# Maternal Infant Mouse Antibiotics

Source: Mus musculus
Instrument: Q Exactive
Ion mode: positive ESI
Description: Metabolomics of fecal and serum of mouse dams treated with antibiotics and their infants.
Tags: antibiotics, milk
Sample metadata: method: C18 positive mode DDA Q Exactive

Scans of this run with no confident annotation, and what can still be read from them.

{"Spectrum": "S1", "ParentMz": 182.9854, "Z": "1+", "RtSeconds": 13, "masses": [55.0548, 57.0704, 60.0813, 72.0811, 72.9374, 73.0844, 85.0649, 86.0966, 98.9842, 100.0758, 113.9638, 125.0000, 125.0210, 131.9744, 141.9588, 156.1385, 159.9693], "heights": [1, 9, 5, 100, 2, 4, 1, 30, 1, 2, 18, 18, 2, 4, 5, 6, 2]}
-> Reads as inorganic or metal-containing ion. A better scan would help confirm this.

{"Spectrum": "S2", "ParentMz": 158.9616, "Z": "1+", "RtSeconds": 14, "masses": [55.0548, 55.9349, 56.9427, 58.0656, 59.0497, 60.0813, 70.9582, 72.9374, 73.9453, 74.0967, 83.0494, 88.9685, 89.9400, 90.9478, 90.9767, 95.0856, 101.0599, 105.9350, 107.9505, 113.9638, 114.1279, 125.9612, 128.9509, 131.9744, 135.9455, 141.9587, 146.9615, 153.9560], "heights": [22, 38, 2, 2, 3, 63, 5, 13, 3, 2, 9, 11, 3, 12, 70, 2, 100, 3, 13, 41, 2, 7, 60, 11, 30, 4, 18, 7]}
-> Reads as inorganic or metal-containing ion. A better scan would help confirm this.

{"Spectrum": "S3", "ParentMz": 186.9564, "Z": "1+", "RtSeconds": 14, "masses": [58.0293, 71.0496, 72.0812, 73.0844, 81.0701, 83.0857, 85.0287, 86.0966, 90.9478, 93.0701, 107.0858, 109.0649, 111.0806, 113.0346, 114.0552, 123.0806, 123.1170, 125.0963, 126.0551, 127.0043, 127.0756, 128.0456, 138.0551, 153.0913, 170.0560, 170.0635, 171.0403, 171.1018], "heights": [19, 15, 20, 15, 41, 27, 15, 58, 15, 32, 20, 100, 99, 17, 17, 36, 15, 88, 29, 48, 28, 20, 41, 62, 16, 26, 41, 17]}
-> Reads as inorganic or metal-containing ion. A better scan would help confirm this.
